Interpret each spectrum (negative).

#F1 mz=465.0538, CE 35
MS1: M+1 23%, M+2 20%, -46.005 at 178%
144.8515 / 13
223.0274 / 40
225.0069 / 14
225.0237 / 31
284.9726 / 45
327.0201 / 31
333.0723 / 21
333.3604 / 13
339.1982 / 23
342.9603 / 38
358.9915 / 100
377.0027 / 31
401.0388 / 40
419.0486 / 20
Losses from the precursor: CH2O2 to 419.0486, CH2O2 + H2O to 401.0388. Candidate ion formulas, none certain: C18H17N4O7S2- (77% of fragment height). RT 121 s.

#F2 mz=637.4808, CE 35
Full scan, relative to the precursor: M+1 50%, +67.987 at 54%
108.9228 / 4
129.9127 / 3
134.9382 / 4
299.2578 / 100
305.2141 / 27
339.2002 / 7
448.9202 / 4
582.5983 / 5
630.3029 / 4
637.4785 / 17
Candidate ion formulas, none certain: C36H65N2O7- (59% of fragment height). RT 125 s.

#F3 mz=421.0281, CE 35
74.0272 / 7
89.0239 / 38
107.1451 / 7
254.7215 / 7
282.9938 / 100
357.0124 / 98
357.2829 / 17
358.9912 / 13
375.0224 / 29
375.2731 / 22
Losses from the precursor: CH2O2 + H2O to 357.0124. Candidate ion formulas, none certain: C15H9N4O11- (68% of fragment height). The spectrum may be mixed. RT 118 s.

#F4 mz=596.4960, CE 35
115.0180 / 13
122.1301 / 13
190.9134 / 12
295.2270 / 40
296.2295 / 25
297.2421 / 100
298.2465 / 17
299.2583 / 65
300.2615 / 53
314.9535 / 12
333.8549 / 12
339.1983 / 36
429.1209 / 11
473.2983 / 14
Best ion formula, uncertain: C36H67O6-. What was isolated is the M+1 isotope of that ion. The spectrum may be mixed. RT 121 s.

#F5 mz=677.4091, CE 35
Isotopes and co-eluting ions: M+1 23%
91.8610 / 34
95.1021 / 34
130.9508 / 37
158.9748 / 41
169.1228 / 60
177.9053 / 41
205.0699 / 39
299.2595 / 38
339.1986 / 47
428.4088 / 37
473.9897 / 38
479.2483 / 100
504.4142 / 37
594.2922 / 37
Ion formula C34H61O13-; adduct and structure open. This scan alone may not settle the call. RT 118 s.

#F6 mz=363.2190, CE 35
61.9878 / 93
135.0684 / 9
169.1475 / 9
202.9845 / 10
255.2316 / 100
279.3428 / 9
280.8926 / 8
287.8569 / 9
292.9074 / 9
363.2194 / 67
Best ion formula, uncertain: C18H35O5S-. This scan alone may not settle the call. RT 126 s.
Peak assignments: 255.2316 C16H31O2-; 363.2194 precursor

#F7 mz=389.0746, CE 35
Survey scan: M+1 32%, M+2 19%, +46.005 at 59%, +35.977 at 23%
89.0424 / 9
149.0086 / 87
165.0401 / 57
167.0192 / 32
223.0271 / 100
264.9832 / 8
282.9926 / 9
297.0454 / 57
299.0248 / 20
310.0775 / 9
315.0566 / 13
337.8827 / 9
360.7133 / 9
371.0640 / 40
Losses from the precursor: H2O to 371.0640. Candidate ion formulas, none certain: C14H18N2O9P- (74% of fragment height); C19H12F3N2O4- (78% of fragment height); C17H17N4O3S2- (82% of fragment height). RT 118 s.

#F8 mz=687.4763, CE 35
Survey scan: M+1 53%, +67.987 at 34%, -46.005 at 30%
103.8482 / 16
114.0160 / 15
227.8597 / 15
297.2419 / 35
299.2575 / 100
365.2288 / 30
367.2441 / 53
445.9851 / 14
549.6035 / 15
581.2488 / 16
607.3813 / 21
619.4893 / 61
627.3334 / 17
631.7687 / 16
Candidate ion formulas, none certain: C48H63O3- (50% of fragment height); C41H67O8- (50% of fragment height). RT 122 s.

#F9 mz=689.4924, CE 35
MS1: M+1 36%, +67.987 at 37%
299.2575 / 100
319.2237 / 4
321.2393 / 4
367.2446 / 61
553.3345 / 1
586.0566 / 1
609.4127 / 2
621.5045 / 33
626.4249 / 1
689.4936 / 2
Candidate ion formulas, none certain: C41H69O8- (90% of fragment height); C36H69N2O10- (93% of fragment height). RT 127 s.

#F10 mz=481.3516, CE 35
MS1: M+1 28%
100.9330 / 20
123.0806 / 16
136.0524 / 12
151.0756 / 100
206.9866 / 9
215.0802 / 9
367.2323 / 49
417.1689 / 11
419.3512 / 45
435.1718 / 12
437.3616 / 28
Ion C28H49O6-, likely [M-H]- of C28H50O6; structure open. RT 129 s.
Peak assignments: 123.0806 C8H11O-; 151.0756 C9H11O2-; 419.3512 C27H47O3-; 437.3616 C27H49O4-

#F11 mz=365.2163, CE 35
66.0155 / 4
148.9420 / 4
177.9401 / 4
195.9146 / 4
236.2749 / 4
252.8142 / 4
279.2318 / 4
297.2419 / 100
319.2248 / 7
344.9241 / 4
Candidate ion formulas, none certain: C21H33O3S- (51% of fragment height). The spectrum may be mixed. RT 119 s.

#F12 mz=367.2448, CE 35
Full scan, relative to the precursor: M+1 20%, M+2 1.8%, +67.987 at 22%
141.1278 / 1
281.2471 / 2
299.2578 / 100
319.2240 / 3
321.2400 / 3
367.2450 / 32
No confident match or formula. RT 127 s.

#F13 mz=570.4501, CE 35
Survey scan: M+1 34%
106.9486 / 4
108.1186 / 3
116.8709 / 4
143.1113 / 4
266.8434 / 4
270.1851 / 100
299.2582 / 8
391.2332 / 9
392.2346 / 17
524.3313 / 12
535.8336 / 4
Candidate ion formulas, none certain: C36H60NO4- (37% of fragment height). RT 126 s.

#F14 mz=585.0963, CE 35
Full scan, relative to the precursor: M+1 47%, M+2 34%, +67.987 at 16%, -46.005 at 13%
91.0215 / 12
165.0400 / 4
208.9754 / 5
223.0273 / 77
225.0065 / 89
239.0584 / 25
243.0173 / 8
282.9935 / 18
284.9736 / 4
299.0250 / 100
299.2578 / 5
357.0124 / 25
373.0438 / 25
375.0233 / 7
Candidate ion formulas, none certain: C24H25O15S- (83% of fragment height). RT 122 s.

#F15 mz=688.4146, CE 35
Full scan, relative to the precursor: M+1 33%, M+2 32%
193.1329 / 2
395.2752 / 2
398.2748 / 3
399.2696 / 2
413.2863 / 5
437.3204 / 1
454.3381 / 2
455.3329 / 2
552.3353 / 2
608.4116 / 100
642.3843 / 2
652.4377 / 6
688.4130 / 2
Ion C32H59ClN7O7-, likely [M+Cl]- of C32H59N7O7; structure open. Likely class: Carboxylic acids and derivatives. RT 118 s.
Peak assignments: 652.4377 C32H58N7O7-; 688.4130 precursor

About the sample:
Source: Homo sapiens
Acquired on: Obitrap ID-X Tribrid
Sample: time: 790 days post-mortem; method: HILIC, negative ESI, metabolomics; material: tibial bone; clinical group: deceased body donor; decomposition stage: Skeletonised
Study: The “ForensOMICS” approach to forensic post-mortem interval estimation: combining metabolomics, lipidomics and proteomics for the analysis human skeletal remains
